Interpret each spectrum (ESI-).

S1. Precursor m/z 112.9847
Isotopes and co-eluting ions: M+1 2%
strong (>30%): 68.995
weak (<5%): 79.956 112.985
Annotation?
Likely Trifluoroacetic acid, O=C(O)C(F)(F)F (C2HF3O2, [M-H]-). Class: Carboxylic acids and derivatives. Confidence 0.81. It comes off at 3.2 min. Energy setting: 57.
Annotated peaks: m/z 68.995 CF3- (CO2 lost) | m/z 112.985 C2F3O2- (precursor)
Chance of each structure for C2HF3O2 [M-H]-: Trifluoroacetic acid, O=C(O)C(F)(F)F (0.81) | other (0.19)

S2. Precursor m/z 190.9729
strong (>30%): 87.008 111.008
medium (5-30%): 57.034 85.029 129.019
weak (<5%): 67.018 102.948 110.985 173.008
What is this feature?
No confident match or formula. The spectrum may be mixed. It comes off at 3.2 min. Energy setting: 57.

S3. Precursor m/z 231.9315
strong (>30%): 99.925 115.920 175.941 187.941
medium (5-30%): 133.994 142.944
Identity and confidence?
Likely inorganic or metal-containing ion. Confidence 0.80. It comes off at 3.2 min. Energy setting: 57.

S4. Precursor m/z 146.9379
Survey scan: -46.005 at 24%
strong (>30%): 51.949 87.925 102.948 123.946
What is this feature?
Likely iron adduct ion: FeC2H3O4-. Confidence 0.96. It comes off at 3.2 min. Energy setting: 57.

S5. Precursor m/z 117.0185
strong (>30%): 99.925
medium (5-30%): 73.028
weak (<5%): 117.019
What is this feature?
The ion is C4H5O4-. The spectrum may be mixed. It comes off at 3.2 min. Energy setting: 57.

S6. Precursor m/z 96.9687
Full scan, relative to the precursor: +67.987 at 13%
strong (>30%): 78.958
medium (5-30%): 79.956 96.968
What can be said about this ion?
Ion formula probably CH2ClO3-. A better scan would help confirm this. Confidence 0.79. It comes off at 3.2 min. Energy setting: 57.
Annotated peaks: m/z 78.958 CClO2- (H2O lost) | m/z 96.968 CH2ClO3- (precursor)

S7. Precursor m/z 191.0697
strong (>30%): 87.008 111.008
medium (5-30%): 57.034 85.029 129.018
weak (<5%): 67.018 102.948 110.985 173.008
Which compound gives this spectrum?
Formula candidates: C11H11O3-, score 0.70. If C11H11O3-: peaks explained: 111.008 C5H3O3-, 87.008 C3H3O3-, 85.029 C4H5O2-, 57.034 C3H5O-. The spectrum may be mixed. It comes off at 3.2 min. Energy setting: 57.

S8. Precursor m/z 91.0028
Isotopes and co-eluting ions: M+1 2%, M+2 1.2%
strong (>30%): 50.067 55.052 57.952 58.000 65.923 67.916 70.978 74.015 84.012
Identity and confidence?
Ion formula probably C2H3O4-. Possibly formed in the source. Much of the strong signal is not assigned to this ion. It comes off at 3.2 min. Energy setting: 57.

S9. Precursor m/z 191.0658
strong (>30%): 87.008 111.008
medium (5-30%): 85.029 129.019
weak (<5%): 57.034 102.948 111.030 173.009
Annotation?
Ion formula probably C6H11N2O5-. Confidence 0.80. The spectrum may be mixed. It comes off at 3.2 min. Energy setting: 57.
Annotated peaks: m/z 57.034 C3H5O- (C3H6N2O4 lost) | m/z 85.029 C4H5O2- (C2H6N2O3 lost) | m/z 87.008 C3H3O3- (C3H8N2O2 lost) | m/z 111.008 C5H3O3- (CH8N2O2 lost) | m/z 129.019 C5H5O4- (CH6N2O lost)

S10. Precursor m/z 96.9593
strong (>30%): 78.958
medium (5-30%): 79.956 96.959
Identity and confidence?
Likely inorganic or metal-containing ion. Confidence 0.65. The spectrum may be mixed. It comes off at 3.2 min. Energy setting: 57.

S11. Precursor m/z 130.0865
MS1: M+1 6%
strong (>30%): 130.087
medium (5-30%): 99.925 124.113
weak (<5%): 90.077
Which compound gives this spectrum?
Ion formula probably C6H12NO2-. It comes off at 3.2 min. Energy setting: 57.

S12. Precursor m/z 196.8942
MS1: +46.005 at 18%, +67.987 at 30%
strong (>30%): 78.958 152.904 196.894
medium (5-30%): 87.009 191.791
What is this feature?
Likely inorganic or metal-containing ion. A better scan would help confirm this. Confidence 0.78. It comes off at 3.2 min. Energy setting: 57.

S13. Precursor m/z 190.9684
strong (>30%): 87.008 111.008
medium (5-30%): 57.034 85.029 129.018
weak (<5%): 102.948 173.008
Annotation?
No annotation. The spectrum may be mixed. It comes off at 3.2 min. Energy setting: 57.

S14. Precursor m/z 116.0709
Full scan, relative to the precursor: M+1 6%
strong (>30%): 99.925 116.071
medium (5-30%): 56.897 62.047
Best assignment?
Ion formula probably C5H10NO2-. It comes off at 3.2 min. Energy setting: 57.

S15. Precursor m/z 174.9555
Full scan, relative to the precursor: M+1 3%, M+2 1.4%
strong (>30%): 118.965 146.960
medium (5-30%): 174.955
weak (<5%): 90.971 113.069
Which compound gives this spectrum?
Likely calcium adduct ion: CaC3H3O6-. Confidence 0.89. It comes off at 3.2 min. Energy setting: 57.

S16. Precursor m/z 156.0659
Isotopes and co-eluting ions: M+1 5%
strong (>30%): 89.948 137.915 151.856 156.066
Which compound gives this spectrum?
Ion formula probably C7H10NO3-. Much of the strong signal is not assigned to this ion. It comes off at 3.2 min. Energy setting: 57.

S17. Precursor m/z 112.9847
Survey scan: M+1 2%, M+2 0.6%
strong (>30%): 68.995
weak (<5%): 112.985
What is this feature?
Likely Trifluoroacetic acid, O=C(O)C(F)(F)F (C2HF3O2, [M-H]-). Class: Carboxylic acids and derivatives. Confidence 0.81. It comes off at 3.2 min. Energy setting: 57.
Annotated peaks: m/z 68.995 CF3- (CO2 lost) | m/z 112.985 C2F3O2- (precursor)
Chance of each structure for C2HF3O2 [M-H]-: Trifluoroacetic acid, O=C(O)C(F)(F)F (0.81) | other (0.19)

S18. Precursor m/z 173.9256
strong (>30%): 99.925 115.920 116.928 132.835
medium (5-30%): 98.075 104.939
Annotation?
Likely metal adduct ion. Confidence 0.86. It comes off at 3.2 min. Energy setting: 57.

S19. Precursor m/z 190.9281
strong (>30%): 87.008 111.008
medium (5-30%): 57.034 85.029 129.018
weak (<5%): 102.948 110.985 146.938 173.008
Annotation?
Likely inorganic or metal-containing ion. A better scan would help confirm this. Confidence 0.78. The spectrum may be mixed. It comes off at 3.2 min. Energy setting: 57.

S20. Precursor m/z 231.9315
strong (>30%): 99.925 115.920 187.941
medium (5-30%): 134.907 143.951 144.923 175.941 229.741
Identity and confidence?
Likely inorganic or metal-containing ion. Confidence 0.80. It comes off at 3.3 min. Energy setting: 57.

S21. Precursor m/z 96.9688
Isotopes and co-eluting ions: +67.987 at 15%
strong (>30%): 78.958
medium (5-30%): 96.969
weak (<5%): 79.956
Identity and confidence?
Ion formula probably CH2ClO3-. A better scan would help confirm this. Confidence 0.79. It comes off at 3.3 min. Energy setting: 57.
Annotated peaks: m/z 78.958 CClO2- (H2O lost) | m/z 96.969 CH2ClO3- (precursor)

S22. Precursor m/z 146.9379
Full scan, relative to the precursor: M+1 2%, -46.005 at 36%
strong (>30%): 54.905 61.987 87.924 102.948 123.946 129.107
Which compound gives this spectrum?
Likely inorganic or metal-containing ion. Confidence 0.80. It comes off at 3.3 min. Energy setting: 57.

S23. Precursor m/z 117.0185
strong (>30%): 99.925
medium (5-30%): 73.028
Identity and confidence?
The ion is C4H5O4-. The spectrum may be mixed. It comes off at 3.3 min. Energy setting: 57.

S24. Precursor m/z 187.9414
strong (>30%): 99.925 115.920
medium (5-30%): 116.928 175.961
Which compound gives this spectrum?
Likely inorganic or metal-containing ion. Confidence 0.80. It comes off at 3.3 min. Energy setting: 57.

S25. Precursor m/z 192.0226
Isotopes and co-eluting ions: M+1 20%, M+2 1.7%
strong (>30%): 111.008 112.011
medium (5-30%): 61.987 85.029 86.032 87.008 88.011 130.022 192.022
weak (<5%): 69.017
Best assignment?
The ion is C6H7O7-. What was isolated is the M+1 isotope of that ion. It comes off at 3.3 min. Energy setting: 57.

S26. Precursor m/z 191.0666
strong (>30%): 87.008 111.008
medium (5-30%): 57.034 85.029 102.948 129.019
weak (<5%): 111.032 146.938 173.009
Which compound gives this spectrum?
Ion formula probably C6H11N2O5-. Confidence 0.80. The spectrum may be mixed. It comes off at 3.3 min. Energy setting: 57.
Annotated peaks: m/z 57.034 C3H5O- (C3H6N2O4 lost) | m/z 85.029 C4H5O2- (C2H6N2O3 lost) | m/z 87.008 C3H3O3- (C3H8N2O2 lost) | m/z 111.008 C5H3O3- (CH8N2O2 lost) | m/z 129.019 C5H5O4- (CH6N2O lost)

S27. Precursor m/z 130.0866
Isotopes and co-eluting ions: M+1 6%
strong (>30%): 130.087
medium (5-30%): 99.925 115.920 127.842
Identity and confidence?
Ion formula probably C6H12NO2-. It comes off at 3.3 min. Energy setting: 57.

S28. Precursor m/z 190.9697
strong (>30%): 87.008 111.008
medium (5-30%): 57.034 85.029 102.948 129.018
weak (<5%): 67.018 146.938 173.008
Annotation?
No confident match or formula. The spectrum may be mixed. It comes off at 3.3 min. Energy setting: 57.

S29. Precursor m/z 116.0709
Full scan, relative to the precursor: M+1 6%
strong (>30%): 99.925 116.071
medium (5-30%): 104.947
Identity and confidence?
Ion formula probably C5H10NO2-. It comes off at 3.3 min. Energy setting: 57.

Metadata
MS platform: Thermo Q Exactive HF hybrid Orbitrap
Preparation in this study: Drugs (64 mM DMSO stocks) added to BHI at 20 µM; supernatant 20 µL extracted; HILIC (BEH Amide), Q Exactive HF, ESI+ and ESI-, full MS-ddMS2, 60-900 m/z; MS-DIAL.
This injection: medium: Brain Heart Infusion; material: bacterial growth medium; dose: 20 µM; treatment: Olanzapine; run type: medium control
Project: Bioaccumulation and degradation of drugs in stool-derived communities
